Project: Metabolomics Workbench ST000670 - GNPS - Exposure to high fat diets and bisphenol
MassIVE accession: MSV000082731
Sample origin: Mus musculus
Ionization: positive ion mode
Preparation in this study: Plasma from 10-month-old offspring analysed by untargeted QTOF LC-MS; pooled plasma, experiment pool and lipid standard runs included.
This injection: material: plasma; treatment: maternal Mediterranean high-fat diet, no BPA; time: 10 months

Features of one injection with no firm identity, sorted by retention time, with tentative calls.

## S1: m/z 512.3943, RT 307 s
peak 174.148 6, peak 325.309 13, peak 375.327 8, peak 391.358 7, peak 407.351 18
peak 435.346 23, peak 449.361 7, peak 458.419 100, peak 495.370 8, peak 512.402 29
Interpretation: Ion formula C29H54NO6+; adduct and structure open. This scan alone may not settle the call. Much of the strong signal is not assigned to this ion.

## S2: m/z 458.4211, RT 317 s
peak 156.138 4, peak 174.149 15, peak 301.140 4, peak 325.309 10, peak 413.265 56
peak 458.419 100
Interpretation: Tentative composition C27H56NO4+.

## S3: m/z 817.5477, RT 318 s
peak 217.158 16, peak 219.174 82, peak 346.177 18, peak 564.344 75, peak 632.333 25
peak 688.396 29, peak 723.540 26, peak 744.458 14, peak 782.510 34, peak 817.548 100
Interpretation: C48H73N4O7+; most likely C48H69N3O7 as [M+NH4]+. No structure assigned. Confidence 0.73.
Possible structures for C48H69N3O7 [M+NH4]+ (probability): CC(C)(C)c1cc(Cn2c(=O)n(Cc3cc(C(C)(C)C)c(O)c(C(C)(C)C)c3)c(=O)n(C(O)c3cc(C(C)(C)C)c(O)c(C(C)(C)C)c3)c2=O)cc(C(C)(C)C)c1O (in silico) (0.12) | CC(C)(C)c1cc(Cn2c(=O)n(Cc3cc(C(C)(C)C)c(O)c(C(C)(C)C)c3)c(=O)n(Cc3cc(C(C)(C)C)c(O)c(C(C)(C)CO)c3)c2=O)cc(C(C)(C)C)c1O (in silico) (0.04) | not listed (0.84)
Peak formulas, by exact mass: m/z 217.158 C15H21O+ | m/z 219.174 C15H23O+ | m/z 346.177 C18H24N3O4+ | m/z 564.344 C33H46N3O5+ | m/z 632.333 C36H46N3O7+ | m/z 688.396 C40H54N3O7+ | m/z 744.458 C44H62N3O7+ loss of C4H11N | m/z 782.510 C48H68N3O6+ loss of H2O + NH3 | m/z 817.548 C48H73N4O7+ (precursor)

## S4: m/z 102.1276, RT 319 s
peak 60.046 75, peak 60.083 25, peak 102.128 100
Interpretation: Tentative composition C6H16N+.

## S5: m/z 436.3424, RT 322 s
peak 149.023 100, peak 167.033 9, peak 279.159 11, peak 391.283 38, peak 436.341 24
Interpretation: C26H46NO4+; most likely C26H42O4 as [M+NH4]+. No structure assigned. Likely class: Benzene and substituted derivatives. This scan alone may not settle the call. Confidence 0.85.
Peak formulas, by exact mass: m/z 149.023 C8H5O3+ | m/z 167.033 C8H7O4+ | m/z 279.159 C16H23O4+ | m/z 391.283 C24H39O4+ loss of C2H7N | m/z 436.341 C26H46NO4+ (precursor)

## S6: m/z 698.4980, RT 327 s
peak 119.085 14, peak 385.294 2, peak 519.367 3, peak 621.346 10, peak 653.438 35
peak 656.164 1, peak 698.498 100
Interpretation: Precursor loses C2H7N to 653.438. Low-mass fragments fit 119.085 C9H11+. Tentative formulas, best first: C42H68NO7+, score 0.28.

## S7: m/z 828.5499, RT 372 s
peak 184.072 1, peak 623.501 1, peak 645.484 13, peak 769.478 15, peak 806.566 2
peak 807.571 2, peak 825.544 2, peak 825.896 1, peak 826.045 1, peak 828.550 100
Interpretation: C46H80NNaO8P+; most likely C46H80NO8P as [M+Na]+. No structure assigned. Confidence 0.75.
Peak formulas, by exact mass: m/z 769.478 C43H71NaO8P+ loss of C3H9N | m/z 828.550 C46H80NNaO8P+ (precursor)

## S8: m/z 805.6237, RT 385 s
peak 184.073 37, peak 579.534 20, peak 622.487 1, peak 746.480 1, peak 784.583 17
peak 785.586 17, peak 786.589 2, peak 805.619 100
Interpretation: C47H86N2O6P+; most likely C47H85N2O6P as [M+H]+. No structure assigned.

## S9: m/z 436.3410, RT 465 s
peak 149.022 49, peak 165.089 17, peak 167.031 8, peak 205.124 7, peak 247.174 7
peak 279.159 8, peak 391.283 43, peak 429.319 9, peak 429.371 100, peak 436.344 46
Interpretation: Tentative composition C26H46NO4+. The call may need more than this one scan. Much of the strong signal is not assigned to this ion.

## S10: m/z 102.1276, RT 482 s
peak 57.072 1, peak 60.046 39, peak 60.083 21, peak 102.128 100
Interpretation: Tentative composition C6H16N+.

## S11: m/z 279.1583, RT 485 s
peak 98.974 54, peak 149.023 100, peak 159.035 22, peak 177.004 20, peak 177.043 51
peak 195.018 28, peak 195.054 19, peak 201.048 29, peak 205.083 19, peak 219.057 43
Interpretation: C16H23O4+; most likely C16H22O4 as [M+H]+. No structure assigned. Much of the strong signal is not assigned to this ion.

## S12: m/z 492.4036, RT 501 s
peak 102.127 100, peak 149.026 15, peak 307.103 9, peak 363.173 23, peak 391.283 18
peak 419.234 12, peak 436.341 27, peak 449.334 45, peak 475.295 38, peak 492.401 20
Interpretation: Precursor loses C4H8 to 436.341. Low-mass fragments fit 102.127 C6H16N+.

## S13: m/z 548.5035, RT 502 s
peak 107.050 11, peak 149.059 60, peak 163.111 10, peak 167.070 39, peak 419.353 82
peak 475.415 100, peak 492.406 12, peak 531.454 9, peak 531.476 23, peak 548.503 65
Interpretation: Likely Irganox 1076, CCCCCCCCCCCCCCCCCCOC(=O)CCc1cc(C(C)(C)C)c(O)c(C(C)(C)C)c1 or a close isomer (C35H62O3, [M+NH4]+). Likely class: Fatty Acyls. Confidence 0.75.
Possible structures for C35H62O3 [M+NH4]+ (probability): Irganox 1076, CCCCCCCCCCCCCCCCCCOC(=O)CCc1cc(C(C)(C)C)c(O)c(C(C)(C)C)c1 (0.75) | octadecyl 3-(2,3-ditert-butyl-4-hydroxyphenyl)propanoate, CCCCCCCCCCCCCCCCCCOC(=O)CCc1ccc(O)c(C(C)(C)C)c1C(C)(C)C (0.03) | not listed (0.22)
Peak formulas, by exact mass: m/z 107.050 C7H7O+ | m/z 149.059 C9H9O2+ | m/z 163.111 C11H15O+ | m/z 167.070 C9H11O3+ | m/z 419.353 C27H47O3+ | m/z 475.415 C31H55O3+ loss of C4H11N | m/z 531.476 C35H63O3+ loss of NH3 | m/z 548.503 C35H66NO3+ (precursor)

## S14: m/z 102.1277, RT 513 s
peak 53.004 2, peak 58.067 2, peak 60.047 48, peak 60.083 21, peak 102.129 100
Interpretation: Tentative composition C6H16N+.

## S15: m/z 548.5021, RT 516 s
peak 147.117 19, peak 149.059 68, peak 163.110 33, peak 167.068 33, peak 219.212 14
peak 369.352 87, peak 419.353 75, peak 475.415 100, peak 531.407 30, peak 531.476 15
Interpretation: Precursor loses NH3 to 531.476. Low-mass fragments fit 147.117 C11H15+.
